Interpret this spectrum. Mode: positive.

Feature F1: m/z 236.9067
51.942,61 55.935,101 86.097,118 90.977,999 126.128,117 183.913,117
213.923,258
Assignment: Reads as inorganic or metal-containing ion. RT 90 s.

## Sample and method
Run details: blank injection
Repository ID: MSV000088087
